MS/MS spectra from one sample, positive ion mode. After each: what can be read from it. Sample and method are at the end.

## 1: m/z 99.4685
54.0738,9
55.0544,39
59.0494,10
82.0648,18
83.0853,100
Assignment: Not annotated. Elutes at 10.8 min.

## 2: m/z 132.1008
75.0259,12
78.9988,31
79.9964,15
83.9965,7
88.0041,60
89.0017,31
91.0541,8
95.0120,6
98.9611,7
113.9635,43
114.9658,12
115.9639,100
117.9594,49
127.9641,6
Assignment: Ion formula probably C6H14NO2+. The call may need more than this one scan. Some main peaks are unassigned, so the spectrum may be mixed. Elutes at 10.9 min.

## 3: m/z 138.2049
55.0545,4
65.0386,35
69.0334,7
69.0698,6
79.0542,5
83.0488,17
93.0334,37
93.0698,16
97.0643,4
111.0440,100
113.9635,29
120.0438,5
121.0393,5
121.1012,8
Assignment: No confident match or formula. Elutes at 10.9 min.

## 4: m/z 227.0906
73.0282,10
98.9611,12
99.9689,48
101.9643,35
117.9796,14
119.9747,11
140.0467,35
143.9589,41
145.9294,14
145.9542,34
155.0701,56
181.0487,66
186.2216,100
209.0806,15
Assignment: C11H15O5+; most likely C11H14O5 as [M+H]+. No structure assigned. Some main peaks are unassigned, so the spectrum may be mixed. Elutes at 11.0 min.

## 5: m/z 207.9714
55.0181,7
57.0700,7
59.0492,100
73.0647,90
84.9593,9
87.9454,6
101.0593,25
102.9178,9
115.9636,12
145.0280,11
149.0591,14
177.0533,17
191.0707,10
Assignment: No annotation. Elutes at 11.2 min.

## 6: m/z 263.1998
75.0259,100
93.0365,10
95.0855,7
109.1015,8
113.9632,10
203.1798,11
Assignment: Ion formula probably C17H27O2+. The call may need more than this one scan. Some main peaks are unassigned, so the spectrum may be mixed. Elutes at 11.4 min.

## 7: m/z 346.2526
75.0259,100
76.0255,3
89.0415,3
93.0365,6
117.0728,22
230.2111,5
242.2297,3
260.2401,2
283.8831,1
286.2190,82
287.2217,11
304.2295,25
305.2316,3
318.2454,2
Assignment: Ranked ion formulas (unconfirmed): C17H36N3O2S+ 0.38. Elutes at 11.4 min.

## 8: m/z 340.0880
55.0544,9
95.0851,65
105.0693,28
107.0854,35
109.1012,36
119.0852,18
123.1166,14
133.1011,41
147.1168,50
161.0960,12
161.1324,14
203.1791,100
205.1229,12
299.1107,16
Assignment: Small ions: 133.1011 C10H13+, 123.1166 C9H15+, 119.0852 C9H11+, 109.1012 C8H13+, 107.0854 C8H11+, 105.0693 C8H9+, 95.0851 C7H11+, 55.0544 C4H7+. Elutes at 11.5 min.

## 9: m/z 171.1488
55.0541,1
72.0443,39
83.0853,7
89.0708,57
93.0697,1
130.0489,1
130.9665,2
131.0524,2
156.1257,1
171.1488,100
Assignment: C9H19N2O+; most likely C9H18N2O as [M+H]+. No structure assigned. Confidence 0.90. Elutes at 11.5 min.
Candidates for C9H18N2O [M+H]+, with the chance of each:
  3-Cyclohexyl-1,1-dimethylurea, CN(C)C(=O)NC1CCCCC1 0.19
  other 0.81
Peak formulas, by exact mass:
  72.0443 C3H6NO+
  83.0853 C6H11+
  89.0708 C3H9N2O+
  171.1488 C9H19N2O+ precursor

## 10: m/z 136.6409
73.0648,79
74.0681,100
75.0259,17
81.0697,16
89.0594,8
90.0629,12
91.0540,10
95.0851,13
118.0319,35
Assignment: No confident match or formula. Elutes at 11.7 min.

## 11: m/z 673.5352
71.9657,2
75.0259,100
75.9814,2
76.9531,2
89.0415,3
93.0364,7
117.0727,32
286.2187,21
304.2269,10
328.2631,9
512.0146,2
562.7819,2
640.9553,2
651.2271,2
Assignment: Ranked ion formulas (unconfirmed): C41H73N2O3S+ 0.09. Elutes at 11.8 min.

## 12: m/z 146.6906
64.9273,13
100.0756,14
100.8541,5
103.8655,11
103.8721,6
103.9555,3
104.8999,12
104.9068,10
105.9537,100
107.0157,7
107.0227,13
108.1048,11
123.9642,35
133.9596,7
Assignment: Likely inorganic or metal-containing ion. Confidence 0.80. Elutes at 12.4 min.

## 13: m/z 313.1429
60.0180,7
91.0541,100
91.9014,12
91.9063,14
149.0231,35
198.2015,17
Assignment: [M+H]+ of C19H20O4; probably Benzyl butyl phthalate, CCCCOC(=O)c1ccccc1C(=O)OCc1ccccc1 or a near isomer. Class: Benzene and substituted derivatives. Confidence 0.84. Elutes at 12.5 min.
Candidates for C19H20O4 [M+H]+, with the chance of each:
  Benzyl butyl phthalate, CCCCOC(=O)c1ccccc1C(=O)OCc1ccccc1 0.27
  1-O-benzyl 2-O-(2-methylpropyl) benzene-1,2-dicarboxylate, CC(C)COC(=O)c1ccccc1C(=O)OCc1ccccc1 0.03
  other 0.70
Peak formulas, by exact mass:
  91.0541 C7H7+
  149.0231 C8H5O3+

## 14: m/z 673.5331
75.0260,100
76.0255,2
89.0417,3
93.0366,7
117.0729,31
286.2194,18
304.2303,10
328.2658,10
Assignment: Ranked ion formulas (unconfirmed): C41H73N2O3S+ 0.10. Elutes at 12.7 min.

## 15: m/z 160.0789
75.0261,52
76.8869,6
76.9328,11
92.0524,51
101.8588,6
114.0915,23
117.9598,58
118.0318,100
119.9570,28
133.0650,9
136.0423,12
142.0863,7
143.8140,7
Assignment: Ion formula probably C7H14NOS+. Confidence 0.64. Elutes at 14.2 min.
Peak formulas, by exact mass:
  75.0261 C3H7S+
  92.0524 C3H10NS+
  114.0915 C6H12NO+
  118.0318 C4H8NOS+

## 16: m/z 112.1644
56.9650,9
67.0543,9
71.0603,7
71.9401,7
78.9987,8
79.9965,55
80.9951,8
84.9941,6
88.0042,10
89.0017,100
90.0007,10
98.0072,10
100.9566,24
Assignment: Unassigned. Elutes at 14.4 min.

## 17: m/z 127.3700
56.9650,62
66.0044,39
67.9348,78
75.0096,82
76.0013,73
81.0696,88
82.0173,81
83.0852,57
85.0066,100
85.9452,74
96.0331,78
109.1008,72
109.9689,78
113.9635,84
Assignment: Unknown. Elutes at 14.4 min.

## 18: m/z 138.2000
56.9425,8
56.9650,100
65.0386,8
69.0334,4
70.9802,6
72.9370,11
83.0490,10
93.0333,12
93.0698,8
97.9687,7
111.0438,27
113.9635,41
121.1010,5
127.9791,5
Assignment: No annotation. Elutes at 14.6 min.

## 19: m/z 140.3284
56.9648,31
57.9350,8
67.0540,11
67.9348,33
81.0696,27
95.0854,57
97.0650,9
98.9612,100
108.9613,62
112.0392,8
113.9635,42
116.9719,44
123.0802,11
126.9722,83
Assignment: Not annotated. Elutes at 14.8 min.

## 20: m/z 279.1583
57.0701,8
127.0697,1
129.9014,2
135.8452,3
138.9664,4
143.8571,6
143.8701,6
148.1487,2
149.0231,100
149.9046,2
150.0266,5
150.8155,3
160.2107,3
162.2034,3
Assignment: C16H23O4+; most likely C16H22O4 as [M+H]+. No structure assigned. Confidence 0.82. Elutes at 14.8 min.
Candidates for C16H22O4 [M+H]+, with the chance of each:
  Dibutyl phthalate, CCCCOC(=O)c1ccccc1C(=O)OCCCC 0.44
  Diisobutyl phthalate, CC(C)COC(=O)c1ccccc1C(=O)OCC(C)C 0.09
  MEHP, CCCCC(CC)COC(=O)c1ccccc1C(=O)O 0.03
  Octyl hydrogen phthalate, CCCCCCCCOC(=O)c1ccccc1C(=O)O 0.03
  other 0.41
Peak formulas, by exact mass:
  57.0701 C4H9+
  149.0231 C8H5O3+

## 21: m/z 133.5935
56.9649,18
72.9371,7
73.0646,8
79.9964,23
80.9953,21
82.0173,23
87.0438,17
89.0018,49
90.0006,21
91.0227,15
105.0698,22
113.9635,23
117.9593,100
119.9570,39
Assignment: Unknown. Elutes at 14.8 min.

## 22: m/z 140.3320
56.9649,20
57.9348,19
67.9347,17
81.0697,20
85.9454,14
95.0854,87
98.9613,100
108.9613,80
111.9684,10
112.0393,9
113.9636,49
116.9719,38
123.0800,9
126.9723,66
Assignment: Unassigned. Elutes at 14.8 min.

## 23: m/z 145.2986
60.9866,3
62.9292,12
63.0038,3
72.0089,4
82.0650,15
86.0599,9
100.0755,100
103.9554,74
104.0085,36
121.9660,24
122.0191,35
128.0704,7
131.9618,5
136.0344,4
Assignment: Unassigned. Elutes at 14.8 min.

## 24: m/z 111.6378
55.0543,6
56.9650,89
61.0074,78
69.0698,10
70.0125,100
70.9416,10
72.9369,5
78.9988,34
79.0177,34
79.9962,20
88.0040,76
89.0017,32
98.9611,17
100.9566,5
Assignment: Not annotated. Elutes at 14.8 min.

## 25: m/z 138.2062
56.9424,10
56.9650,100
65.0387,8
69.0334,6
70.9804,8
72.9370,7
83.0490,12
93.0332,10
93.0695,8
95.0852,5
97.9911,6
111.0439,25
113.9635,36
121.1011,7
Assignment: No confident match or formula. Elutes at 14.9 min.

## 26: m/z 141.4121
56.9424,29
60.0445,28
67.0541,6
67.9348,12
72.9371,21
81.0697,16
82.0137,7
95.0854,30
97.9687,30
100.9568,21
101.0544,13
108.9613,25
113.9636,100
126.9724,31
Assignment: No annotation. Elutes at 14.9 min.

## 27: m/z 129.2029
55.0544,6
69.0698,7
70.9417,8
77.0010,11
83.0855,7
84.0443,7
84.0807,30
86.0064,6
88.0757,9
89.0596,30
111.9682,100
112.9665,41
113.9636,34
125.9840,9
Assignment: No confident match or formula. Elutes at 14.9 min.

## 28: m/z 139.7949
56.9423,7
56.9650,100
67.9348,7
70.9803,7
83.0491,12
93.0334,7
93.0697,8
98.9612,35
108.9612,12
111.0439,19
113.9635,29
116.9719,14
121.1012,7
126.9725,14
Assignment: Not annotated. Elutes at 15.0 min.

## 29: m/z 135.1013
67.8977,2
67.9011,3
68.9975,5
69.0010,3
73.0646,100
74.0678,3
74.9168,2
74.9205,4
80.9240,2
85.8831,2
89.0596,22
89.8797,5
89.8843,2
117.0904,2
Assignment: [M+H]+ of C6H14O3, probably 2-(2-Ethoxyethoxy)ethanol, CCOCCOCCO. Class: Organooxygen compounds. Confidence 0.79. Elutes at 15.0 min.
Candidates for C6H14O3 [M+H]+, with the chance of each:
  2-(2-Ethoxyethoxy)ethanol, CCOCCOCCO 0.79
  other 0.21
Peak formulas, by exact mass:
  73.0646 C4H9O+ (*CCOCC)
  89.0596 C4H9O2+

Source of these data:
The study covers: Aspergillaceae sp., Meruliaceae sp.
MS platform: Q Exactive Plus
Extract: 50/50 methanol/water
Material: unwetted wood shavings
Title: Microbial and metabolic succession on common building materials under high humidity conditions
Keywords: metabolomics, built environment, wood
Repository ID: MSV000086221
